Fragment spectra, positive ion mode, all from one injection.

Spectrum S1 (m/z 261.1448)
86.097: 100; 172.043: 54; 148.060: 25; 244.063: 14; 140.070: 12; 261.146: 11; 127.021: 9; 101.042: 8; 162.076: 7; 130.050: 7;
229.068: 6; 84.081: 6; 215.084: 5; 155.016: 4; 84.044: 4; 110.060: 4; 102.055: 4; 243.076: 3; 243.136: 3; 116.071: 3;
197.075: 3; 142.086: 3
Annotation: [M+H]+ of C11H20N2O5; a weak lead is Isoleucylglutamate, CCC(C)C(N)C(=O)NC(CCC(=O)O)C(=O)O or something close to it. Likely class: Carboxylic acids and derivatives. (p = 0.51). RT = 64 s.
Assigned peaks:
261.146 = precursor
162.076 = C6H12NO4+ (loss of C5H9NO)
148.060 = C5H10NO4+
140.070 = C7H10NO2+
130.050 = C5H8NO3+
86.097 = C5H12N+
84.081 = C5H10N+

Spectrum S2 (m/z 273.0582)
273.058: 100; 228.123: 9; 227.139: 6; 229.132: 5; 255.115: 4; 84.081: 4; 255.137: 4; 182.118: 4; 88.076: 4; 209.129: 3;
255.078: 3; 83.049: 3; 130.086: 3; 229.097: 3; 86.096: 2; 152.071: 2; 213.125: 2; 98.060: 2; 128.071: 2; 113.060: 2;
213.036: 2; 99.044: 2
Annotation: Mass differences fit C2H4O2 to 213.036. By mass alone: 152.071 C8H10NO2+, 113.060 C6H9O2+, 99.044 C5H7O2+, 98.060 C5H8NO+, 83.049 C5H7O+. RT = 69 s

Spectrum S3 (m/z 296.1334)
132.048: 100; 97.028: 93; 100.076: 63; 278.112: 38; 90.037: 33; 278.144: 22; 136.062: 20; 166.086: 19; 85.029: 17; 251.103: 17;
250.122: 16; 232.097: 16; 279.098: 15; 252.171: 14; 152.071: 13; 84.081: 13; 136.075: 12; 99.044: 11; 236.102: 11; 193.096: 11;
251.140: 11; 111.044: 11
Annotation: By mass alone: 136.062 C5H6N5+, 111.044 C6H7O2+, 100.076 C5H10NO+, 99.044 C5H7O2+, 97.028 C5H5O2+, 85.029 C4H5O2+, 84.081 C5H10N+. Commonly read as 136.062 (protonated adenine), though other structures fit. RT = 72 s

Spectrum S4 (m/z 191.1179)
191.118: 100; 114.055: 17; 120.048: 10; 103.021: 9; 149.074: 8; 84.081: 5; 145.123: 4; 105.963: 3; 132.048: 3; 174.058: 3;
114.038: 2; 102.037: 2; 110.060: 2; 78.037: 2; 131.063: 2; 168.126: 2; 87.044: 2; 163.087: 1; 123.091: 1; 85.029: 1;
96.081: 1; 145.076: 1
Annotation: Best ion formula, uncertain: C11H15N2O+. Another ion of the same compound would help confirm this. RT = 83 s

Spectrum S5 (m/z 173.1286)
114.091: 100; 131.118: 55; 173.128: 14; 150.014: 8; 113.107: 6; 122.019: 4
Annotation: [M+H]+ of C8H16N2O2, probably N-(4-acetamidobutyl)acetamide, CC(=O)NCCCCNC(C)=O. (p = 0.76). RT = 85 s.
Structure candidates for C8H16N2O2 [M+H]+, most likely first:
0.76 N-(4-acetamidobutyl)acetamide, CC(=O)NCCCCNC(C)=O
0.24 none of these
Assigned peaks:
173.128 = precursor
131.118 = C6H15N2O+ (loss of C2H2O)
114.091 = C6H12NO+ (piece *CCCCNC(C)=O)
113.107 = C6H13N2+ (loss of C2H4O2)

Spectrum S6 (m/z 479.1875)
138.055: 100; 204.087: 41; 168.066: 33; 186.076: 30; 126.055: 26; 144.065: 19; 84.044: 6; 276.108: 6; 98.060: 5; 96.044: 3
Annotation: Likely (NAG)(NAM)-None, CC(=O)NC1C(OC2C(CO)OC(O)C(NC(C)=O)C2OC(C)C(=O)O)OC(CO)C(O)C1O or a close isomer (C19H32N2O13, [M+H-H2O]+). Likely class: Organooxygen compounds. (p = 0.82). RT = 86 s.
Structure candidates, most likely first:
0.48 (NAG)(NAM)-None, CC(=O)NC1C(OC2C(CO)OC(O)C(NC(C)=O)C2OC(C)C(=O)O)OC(CO)C(O)C1O as [M+H-H2O]+
0.07 (NAG)(anNAM)-None, CC(=O)NC1C(OC2C3COC(O3)C(NC(C)=O)C2OC(C)C(=O)O)OC(CO)C(O)C1O as [M+H]+
0.07 beta-MurNAc-(1->4)-GlcpNAc, CC(=O)NC1C(O)OC(CO)C(OC2OC(CO)C(O)C(OC(C)C(=O)O)C2NC(C)=O)C1O as [M+H-H2O]+
0.03 CC(=O)NC1C(OC(=O)C(C)OC2C(O)C(CO)OC(O)C2NC(C)=O)OC(CO)C(O)C1O as [M+H-H2O]+
0.35 none of these
Assigned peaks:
276.108 = C11H18NO7+
204.087 = C8H14NO5+
186.076 = C8H12NO4+
168.066 = C8H10NO3+
144.065 = C6H10NO3+
138.055 = C7H8NO2+
126.055 = C6H8NO2+
98.060 = C5H8NO+
84.044 = C4H6NO+

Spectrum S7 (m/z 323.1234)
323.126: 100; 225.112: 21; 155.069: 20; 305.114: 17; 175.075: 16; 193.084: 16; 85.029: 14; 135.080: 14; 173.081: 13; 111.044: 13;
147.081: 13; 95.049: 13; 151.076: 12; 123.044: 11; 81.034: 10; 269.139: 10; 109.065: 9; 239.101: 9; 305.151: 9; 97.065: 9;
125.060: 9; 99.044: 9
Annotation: By mass alone: 173.081 C8H13O4+, 151.076 C9H11O2+, 135.080 C9H11O+, 125.060 C7H9O2+, 123.044 C7H7O2+, 111.044 C6H7O2+, 109.065 C7H9O+, 99.044 C5H7O2+, 97.065 C6H9O+, 95.049 C6H7O+, 85.029 C4H5O2+, 81.034 C5H5O+. RT = 90 s

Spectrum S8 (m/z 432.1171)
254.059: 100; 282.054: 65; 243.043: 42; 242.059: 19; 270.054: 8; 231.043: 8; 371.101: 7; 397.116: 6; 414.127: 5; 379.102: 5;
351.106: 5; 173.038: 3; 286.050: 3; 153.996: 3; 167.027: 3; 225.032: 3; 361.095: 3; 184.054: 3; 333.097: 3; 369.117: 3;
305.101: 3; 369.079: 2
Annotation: Probably not a sample metabolite as such: iron adduct ion, FeC16H28N2O8+. (p = 0.56). RT = 97 s

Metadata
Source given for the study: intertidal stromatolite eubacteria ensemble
MS platform: Q Exactive
Sample metadata: material: pool water (dissolved organic matter); setting: stromatolite barrage pool; site: S10; method: C18 reverse phase, positive ESI, Q Exactive
Project: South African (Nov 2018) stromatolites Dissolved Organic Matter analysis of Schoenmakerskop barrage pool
